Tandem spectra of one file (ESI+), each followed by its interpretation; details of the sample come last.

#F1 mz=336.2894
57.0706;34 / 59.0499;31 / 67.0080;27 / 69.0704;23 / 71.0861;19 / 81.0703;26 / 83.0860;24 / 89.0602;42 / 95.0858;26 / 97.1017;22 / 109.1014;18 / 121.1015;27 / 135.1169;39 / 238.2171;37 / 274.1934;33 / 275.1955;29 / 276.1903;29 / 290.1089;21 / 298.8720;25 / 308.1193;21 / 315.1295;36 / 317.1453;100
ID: Ion formula probably C21H38NO2+. Estimated probability 0.58. It comes off at 33.1 min.
Peak formulas, by exact mass: m/z 57.0706 C4H9+; m/z 59.0499 C3H7O+; m/z 69.0704 C5H9+; m/z 71.0861 C5H11+; m/z 81.0703 C6H9+; m/z 83.0860 C6H11+; m/z 95.0858 C7H11+; m/z 97.1017 C7H13+; m/z 109.1014 C8H13+; m/z 121.1015 C9H13+; m/z 135.1169 C10H15+; m/z 238.2171 C15H28NO+ (C6H10O lost)

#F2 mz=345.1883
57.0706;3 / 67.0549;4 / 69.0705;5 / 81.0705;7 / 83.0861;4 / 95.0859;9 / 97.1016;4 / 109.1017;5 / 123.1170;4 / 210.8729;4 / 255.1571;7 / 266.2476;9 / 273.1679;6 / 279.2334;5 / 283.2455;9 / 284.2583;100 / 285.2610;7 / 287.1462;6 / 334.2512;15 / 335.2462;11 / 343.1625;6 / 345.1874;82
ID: Small ions: 95.0859 C7H11+, 81.0705 C6H9+. It comes off at 33.1 min.

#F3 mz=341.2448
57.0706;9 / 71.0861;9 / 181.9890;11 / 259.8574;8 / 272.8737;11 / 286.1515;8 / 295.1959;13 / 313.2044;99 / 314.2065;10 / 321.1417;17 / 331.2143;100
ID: Ion formula C21H34NaO2+; adduct and structure open. This ion alone may not settle the call. It comes off at 33.1 min.

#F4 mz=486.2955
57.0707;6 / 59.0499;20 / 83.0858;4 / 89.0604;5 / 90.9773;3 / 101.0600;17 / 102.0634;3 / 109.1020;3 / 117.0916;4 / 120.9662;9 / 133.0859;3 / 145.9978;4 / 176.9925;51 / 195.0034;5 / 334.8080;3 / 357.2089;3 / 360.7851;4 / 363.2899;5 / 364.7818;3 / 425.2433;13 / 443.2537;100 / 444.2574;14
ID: Likely the lipid LPE O-18:2 (C23H46NO6P, [M+Na]+). Estimated probability 0.81. It comes off at 33.0 min.
Peak formulas, by exact mass: m/z 57.0707 C4H9+; m/z 59.0499 C3H7O+; m/z 83.0858 C6H11+; m/z 101.0600 C5H9O2+; m/z 176.9925 C3H7NaO5P+; m/z 195.0034 C3H9NaO6P+; m/z 425.2433 C21H39NaO5P+ (C2H7NO lost); m/z 443.2537 C21H41NaO6P+ (C2H5N lost)

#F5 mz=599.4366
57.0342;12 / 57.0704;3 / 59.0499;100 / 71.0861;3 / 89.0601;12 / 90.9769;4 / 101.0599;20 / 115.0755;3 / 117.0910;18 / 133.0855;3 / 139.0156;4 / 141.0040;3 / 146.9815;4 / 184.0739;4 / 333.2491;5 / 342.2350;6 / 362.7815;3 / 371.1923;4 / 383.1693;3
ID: [M+H]+ of C30H62O11; a weak lead is CC(O)COC(C)COC(C)COC(C)COC(C)COCC(C)OCC(C)OCC(C)OCC(C)OCC(C)O or something close to it. Estimated probability 0.52. It comes off at 33.1 min.
Peak formulas, by exact mass: m/z 57.0342 C3H5O+; m/z 59.0499 C3H7O+; m/z 89.0601 C4H9O2+; m/z 101.0599 C5H9O2+; m/z 117.0910 C6H13O2+; m/z 371.1923 C15H31O10+
Structure candidates for C30H62O11 [M+H]+, most likely first: PPG (10), CC(O)COC(C)COC(C)COC(C)COC(C)COC(C)COC(C)COC(C)COC(C)COC(C)CO 0.30; CC(O)COC(C)COC(C)COC(C)COC(C)COCC(C)OCC(C)OCC(C)OCC(C)OCC(C)O 0.13; something else 0.57

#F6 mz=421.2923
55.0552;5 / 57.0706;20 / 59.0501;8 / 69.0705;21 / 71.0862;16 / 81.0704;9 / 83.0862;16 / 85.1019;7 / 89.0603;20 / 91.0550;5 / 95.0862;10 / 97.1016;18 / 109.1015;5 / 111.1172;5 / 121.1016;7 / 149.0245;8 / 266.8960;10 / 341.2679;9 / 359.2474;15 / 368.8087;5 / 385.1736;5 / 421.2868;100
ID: Small ions: 121.1016 C9H13+, 111.1172 C8H15+, 109.1015 C8H13+, 97.1016 C7H13+, 95.0862 C7H11+, 91.0550 C7H7+, 89.0603 C4H9O2+, 85.1019 C6H13+, 83.0862 C6H11+, 81.0704 C6H9+, 71.0862 C5H11+, 69.0705 C5H9+, 57.0706 C4H9+. Possible markers: 91.0550 (benzyl or tropylium), 89.0603 (polyethylene glycol unit). It comes off at 33.0 min.

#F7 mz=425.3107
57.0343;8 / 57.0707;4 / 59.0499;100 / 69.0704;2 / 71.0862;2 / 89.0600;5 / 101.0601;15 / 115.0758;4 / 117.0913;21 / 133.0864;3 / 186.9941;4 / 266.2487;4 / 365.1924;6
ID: Likely PPG (7), CC(O)COC(C)COC(C)COC(C)COC(C)COC(C)COC(C)CO (C21H44O8, [M+H]+). Class: Organooxygen compounds. Estimated probability 0.71. It comes off at 33.0 min.
Peak formulas, by exact mass: m/z 57.0343 C3H5O+; m/z 59.0499 C3H7O+; m/z 89.0600 C4H9O2+ (*COC(C)CO); m/z 101.0601 C5H9O2+; m/z 117.0913 C6H13O2+
Structure candidates for C21H44O8 [M+H]+, most likely first: PPG (7), CC(O)COC(C)COC(C)COC(C)COC(C)COC(C)COC(C)CO 0.71; something else 0.29

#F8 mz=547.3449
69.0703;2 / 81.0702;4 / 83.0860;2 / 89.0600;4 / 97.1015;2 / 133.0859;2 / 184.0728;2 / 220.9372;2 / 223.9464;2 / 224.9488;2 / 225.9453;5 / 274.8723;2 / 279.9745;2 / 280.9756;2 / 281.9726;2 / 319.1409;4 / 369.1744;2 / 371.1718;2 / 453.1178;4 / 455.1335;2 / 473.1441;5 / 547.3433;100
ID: Small ions: 133.0859 C6H13O3+, 97.1015 C7H13+, 89.0600 C4H9O2+, 83.0860 C6H11+, 81.0702 C6H9+, 69.0703 C5H9+. Possible markers: 133.0859 (polyethylene glycol unit), 89.0600 (polyethylene glycol unit). It comes off at 33.0 min.

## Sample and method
Organism or sample type: Bathymodiolus childressi
Instrument: Q Exactive
Preparation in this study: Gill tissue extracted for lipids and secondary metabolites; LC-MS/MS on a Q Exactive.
Material: gill tissue
Data set: Bathymodiolus comp
